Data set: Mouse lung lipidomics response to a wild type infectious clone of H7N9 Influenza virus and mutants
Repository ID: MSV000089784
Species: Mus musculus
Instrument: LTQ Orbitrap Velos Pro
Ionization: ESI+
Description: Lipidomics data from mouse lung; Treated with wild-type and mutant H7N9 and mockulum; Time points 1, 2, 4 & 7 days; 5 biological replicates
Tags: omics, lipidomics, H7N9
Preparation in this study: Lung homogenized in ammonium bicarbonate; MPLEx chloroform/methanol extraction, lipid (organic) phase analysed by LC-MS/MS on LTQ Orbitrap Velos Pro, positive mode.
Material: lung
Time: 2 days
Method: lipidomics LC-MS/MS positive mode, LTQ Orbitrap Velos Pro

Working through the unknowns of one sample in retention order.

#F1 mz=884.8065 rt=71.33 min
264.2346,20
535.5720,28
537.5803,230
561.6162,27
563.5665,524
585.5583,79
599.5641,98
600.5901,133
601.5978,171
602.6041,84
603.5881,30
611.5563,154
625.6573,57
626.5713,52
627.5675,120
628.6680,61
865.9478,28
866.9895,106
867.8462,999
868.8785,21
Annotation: Ion formula probably C57H106NO5+. This scan alone may not settle the call.

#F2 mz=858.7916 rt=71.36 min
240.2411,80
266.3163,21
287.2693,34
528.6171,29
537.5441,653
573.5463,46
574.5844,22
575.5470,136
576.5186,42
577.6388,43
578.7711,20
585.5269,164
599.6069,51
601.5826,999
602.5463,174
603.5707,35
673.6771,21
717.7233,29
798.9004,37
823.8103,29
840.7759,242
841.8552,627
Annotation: Ion formula probably C55H104NO5+.

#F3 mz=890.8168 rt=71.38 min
575.5698,62
577.5732,269
589.6021,172
591.5579,999
592.2714,30
593.5549,84
603.5554,476 <C36H75O6+>
605.5778,128
617.5658,297
619.5834,30
873.8307,191
Annotation: Ion formula probably C56H108NO6+.

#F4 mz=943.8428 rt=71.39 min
601.5562,135 <C40H73O3+>
602.5508,173 <C39H72NO3+>
615.5285,109
616.5958,155
617.6754,42
618.6075,99
620.6233,30
627.5430,28
628.5695,39
629.6899,138
630.5956,205 <C42H78O3+•>
631.6263,21
643.5792,172 <C41H75N2O3+>
644.5721,328
645.5457,112 <C41H73O5+>
646.6564,220
658.6784,34
908.8594,97
925.7981,47
926.8400,999 <C59H110N2O5+•>
927.8762,20
Annotation: Ion formula probably C59H111N2O6+. This ion alone may not settle the call.

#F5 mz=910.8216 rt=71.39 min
561.5938,49
563.5615,325
589.5736,199 <C43H73+>
611.5759,175 <C42H75O2+>
624.6272,21
625.5811,52
626.5413,46
627.5792,61
628.5402,30
637.6259,41
651.6083,65 <C45H79O2+>
653.5931,34
654.7370,24
893.8246,999 <C59H107NO4+•>
Annotation: Composition C59H108NO5+; not identified further. This scan alone may not settle the call.

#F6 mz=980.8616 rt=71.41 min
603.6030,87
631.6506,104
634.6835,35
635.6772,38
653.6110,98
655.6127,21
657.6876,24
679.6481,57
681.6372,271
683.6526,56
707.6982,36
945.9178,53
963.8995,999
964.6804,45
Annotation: Ion formula probably C63H114NO6+. This scan alone may not settle the call. Much of the strong signal is not assigned to this ion.

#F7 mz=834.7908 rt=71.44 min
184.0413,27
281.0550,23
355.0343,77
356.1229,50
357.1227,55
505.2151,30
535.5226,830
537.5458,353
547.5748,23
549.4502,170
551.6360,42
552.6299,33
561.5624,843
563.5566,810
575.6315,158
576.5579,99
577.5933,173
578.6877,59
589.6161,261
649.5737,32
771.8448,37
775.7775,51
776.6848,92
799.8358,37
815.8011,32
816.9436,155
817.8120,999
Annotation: Ion formula probably C53H104NO5+.

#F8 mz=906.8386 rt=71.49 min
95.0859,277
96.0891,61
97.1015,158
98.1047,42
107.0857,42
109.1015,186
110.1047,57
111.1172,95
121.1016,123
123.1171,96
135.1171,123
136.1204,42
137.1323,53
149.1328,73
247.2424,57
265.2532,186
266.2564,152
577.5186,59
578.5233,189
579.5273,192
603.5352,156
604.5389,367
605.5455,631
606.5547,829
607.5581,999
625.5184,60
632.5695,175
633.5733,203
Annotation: Ion formula probably C57H110NO6+. The selected precursor is its M+2 isotope peak.
